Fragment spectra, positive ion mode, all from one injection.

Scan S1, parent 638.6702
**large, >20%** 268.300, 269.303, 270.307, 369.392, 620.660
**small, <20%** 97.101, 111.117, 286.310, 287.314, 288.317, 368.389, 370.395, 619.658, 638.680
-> Tentative composition C42H86NO2+. What was isolated is the M+2 isotope of that ion. Retention time: 67.1 min.

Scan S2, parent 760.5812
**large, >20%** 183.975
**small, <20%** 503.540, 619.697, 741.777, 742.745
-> Ion formula C42H83NO8P+; adduct and structure open. This scan alone may not settle the call. Retention time: 67.8 min.

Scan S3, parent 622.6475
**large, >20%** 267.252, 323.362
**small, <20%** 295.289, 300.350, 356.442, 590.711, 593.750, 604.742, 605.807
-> Tentative composition C41H84NO2+. This scan alone may not settle the call. Some main peaks are unassigned, so the spectrum may be mixed. Retention time: 67.6 min.

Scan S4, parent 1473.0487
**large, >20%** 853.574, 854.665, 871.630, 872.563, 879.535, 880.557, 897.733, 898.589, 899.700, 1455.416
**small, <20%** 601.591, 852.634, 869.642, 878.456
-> Tentative composition C81H152NO17P2+. This scan alone may not settle the call. Some main peaks are unassigned, so the spectrum may be mixed. Retention time: 67.1 min.

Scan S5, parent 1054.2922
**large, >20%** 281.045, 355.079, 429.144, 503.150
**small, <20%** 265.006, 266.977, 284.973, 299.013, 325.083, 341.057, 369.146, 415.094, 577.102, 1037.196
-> Reads as siloxane background ion. This scan alone may not settle the call. Confidence 0.93. Retention time: 68.3 min.

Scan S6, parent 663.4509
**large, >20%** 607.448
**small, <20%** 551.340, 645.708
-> Ion formula C42H64O4P+; adduct and structure open. This scan alone may not settle the call. Some main peaks are unassigned, so the spectrum may be mixed. Retention time: 67.6 min.

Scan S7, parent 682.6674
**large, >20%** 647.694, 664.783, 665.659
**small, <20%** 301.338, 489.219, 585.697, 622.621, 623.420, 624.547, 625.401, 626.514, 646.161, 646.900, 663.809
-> Reads as inorganic or metal-containing ion. Confidence 0.65. Retention time: 68.2 min.

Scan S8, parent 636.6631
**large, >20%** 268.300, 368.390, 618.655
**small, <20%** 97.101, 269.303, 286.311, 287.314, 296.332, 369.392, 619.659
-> Tentatively N-[(2S,3R)-3-hydroxyoctadecan-2-yl]tetracosanamide, CCCCCCCCCCCCCCCCCCCCCCCC(=O)NC(C)C(O)CCCCCCCCCCCCCCC or a related isomer (C42H85NO2, [M+H]+). Confidence 0.51. Retention time: 67.0 min.
Annotated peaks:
m/z 268.300 C18H38N+
m/z 286.311 C18H40NO+
m/z 296.332 C20H42N+
m/z 368.390 C24H50NO+
m/z 618.655 C42H84NO+ (loss of H2O)
Possible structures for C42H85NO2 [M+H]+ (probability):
N-[(2S,3R)-3-hydroxyoctadecan-2-yl]tetracosanamide, CCCCCCCCCCCCCCCCCCCCCCCC(=O)NC(C)C(O)CCCCCCCCCCCCCCC 51%
N-(1-hydroxyoctadecan-2-yl)tetracosanamide, CCCCCCCCCCCCCCCCCCCCCCCC(=O)NC(CO)CCCCCCCCCCCCCCCC 5%
something else 44%

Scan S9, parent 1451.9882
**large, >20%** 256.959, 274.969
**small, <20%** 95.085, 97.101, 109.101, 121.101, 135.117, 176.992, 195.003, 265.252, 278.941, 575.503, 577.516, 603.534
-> Ion C79H146NaO17P2+, likely [M+Na]+ of C79H146O17P2; structure open. Likely class: Glycerophospholipids. Confidence 0.76. Retention time: 67.2 min.
Annotated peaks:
m/z 95.085 C7H11+
m/z 97.101 C7H13+
m/z 109.101 C8H13+
m/z 121.101 C9H13+
m/z 135.117 C10H15+
m/z 176.992 C3H7NaO5P+
m/z 195.003 C3H9NaO6P+
m/z 256.959 C3H8NaO8P2+
m/z 265.252 C18H33O+
m/z 274.969 C3H10NaO9P2+

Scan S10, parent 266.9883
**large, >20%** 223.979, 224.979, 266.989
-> Reads as inorganic or metal-containing ion. Confidence 0.80. Retention time: 67.4 min.

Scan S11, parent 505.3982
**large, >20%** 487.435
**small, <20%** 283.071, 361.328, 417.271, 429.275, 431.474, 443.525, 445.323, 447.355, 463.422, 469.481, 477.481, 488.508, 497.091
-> Tentative composition C30H53N2O4+. This scan alone may not settle the call. Retention time: 68.6 min.

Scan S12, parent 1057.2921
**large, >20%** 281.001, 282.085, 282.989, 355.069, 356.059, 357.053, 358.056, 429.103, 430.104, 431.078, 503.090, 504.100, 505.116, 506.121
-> Reads as siloxane background ion. This scan alone may not settle the call. Confidence 0.93. Retention time: 68.3 min.

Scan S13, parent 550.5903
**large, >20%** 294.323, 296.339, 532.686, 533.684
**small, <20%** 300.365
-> Ion formula C37H76NO+; adduct and structure open. This scan alone may not settle the call. Retention time: 67.3 min.

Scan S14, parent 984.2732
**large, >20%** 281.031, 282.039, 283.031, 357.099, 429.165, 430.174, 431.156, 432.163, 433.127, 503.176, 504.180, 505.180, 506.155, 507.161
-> Reads as siloxane background ion. This scan alone may not settle the call. Confidence 0.93. Retention time: 67.5 min.

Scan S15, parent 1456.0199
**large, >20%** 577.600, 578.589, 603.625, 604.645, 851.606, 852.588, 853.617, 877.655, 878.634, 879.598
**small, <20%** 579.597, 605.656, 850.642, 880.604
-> Tentative composition C81H149O17P2+. Another ion of the same compound would help confirm this. Some main peaks are unassigned, so the spectrum may be mixed. Retention time: 67.4 min.

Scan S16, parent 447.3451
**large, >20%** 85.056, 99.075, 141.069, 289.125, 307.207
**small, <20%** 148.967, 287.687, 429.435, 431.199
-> Tentative composition C28H47O4+. This scan alone may not settle the call. Some main peaks are unassigned, so the spectrum may be mixed. Retention time: 67.8 min.

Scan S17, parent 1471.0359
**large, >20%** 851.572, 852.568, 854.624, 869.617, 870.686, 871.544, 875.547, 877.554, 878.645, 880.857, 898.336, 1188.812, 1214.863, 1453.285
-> Tentative composition C81H150NO17P2+. This scan alone may not settle the call. Some main peaks are unassigned, so the spectrum may be mixed. Retention time: 67.2 min.

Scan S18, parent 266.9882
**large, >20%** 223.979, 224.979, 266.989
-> Reads as inorganic or metal-containing ion. Confidence 0.80. Retention time: 68.5 min.

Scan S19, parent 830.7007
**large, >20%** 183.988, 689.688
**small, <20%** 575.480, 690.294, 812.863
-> Tentative composition C48H97NO7P+. This scan alone may not settle the call. Retention time: 67.0 min.

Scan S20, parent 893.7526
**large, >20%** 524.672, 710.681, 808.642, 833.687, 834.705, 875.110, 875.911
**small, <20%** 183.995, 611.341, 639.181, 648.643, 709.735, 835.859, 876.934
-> Tentative composition C53H101N2O8+. Another ion of the same compound would help confirm this. Retention time: 67.1 min.

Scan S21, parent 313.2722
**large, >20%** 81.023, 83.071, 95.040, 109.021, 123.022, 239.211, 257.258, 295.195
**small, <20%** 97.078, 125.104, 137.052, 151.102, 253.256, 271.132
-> Ion formula C19H37O3+; adduct and structure open. This scan alone may not settle the call. Some main peaks are unassigned, so the spectrum may be mixed. Retention time: 68.3 min.

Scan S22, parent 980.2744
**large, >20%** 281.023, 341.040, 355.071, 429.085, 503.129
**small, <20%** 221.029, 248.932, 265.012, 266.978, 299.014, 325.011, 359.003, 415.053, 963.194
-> Reads as siloxane background ion. This scan alone may not settle the call. Confidence 0.93. Retention time: 67.5 min.

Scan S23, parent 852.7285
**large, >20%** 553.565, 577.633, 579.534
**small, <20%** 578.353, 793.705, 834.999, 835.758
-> Tentative composition C51H98NO8+. This scan alone may not settle the call. Retention time: 67.0 min.

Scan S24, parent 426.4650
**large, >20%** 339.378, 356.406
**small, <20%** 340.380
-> Ion formula C28H60NO+; adduct and structure open. This scan alone may not settle the call. Some main peaks are unassigned, so the spectrum may be mixed. Retention time: 68.3 min.

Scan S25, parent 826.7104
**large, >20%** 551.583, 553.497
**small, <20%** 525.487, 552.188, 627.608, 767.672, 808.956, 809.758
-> Ion formula C49H96NO8+; adduct and structure open. This scan alone may not settle the call. Retention time: 67.0 min.

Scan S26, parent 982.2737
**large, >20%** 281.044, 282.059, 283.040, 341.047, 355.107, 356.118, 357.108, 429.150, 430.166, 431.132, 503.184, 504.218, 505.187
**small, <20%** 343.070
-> Reads as siloxane background ion. This scan alone may not settle the call. Confidence 0.93. Retention time: 67.5 min.

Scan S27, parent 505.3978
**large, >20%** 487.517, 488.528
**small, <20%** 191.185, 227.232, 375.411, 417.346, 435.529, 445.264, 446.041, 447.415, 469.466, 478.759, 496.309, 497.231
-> Tentative composition C30H53N2O4+. This scan alone may not settle the call. Retention time: 67.3 min.

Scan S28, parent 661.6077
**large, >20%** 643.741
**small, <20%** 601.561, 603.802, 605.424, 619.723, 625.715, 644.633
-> Reads as inorganic or metal-containing ion. Confidence 0.65. Retention time: 68.5 min.

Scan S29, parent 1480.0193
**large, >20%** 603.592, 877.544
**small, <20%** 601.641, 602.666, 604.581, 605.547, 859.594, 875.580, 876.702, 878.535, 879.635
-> Tentative composition C81H150NaO17P2+. This scan alone may not settle the call. Some main peaks are unassigned, so the spectrum may be mixed. Retention time: 67.9 min.

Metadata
Source: Homo sapiens
Instrument: LTQ Orbitrap Velos
Preparation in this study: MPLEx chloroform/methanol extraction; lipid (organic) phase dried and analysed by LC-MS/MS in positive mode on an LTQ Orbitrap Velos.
This injection: material: Calu-3 2B4 cells; time: 0 hours; treatment: MERS-CoV expressing RFP infection; method: lipidomics, positive mode
Project: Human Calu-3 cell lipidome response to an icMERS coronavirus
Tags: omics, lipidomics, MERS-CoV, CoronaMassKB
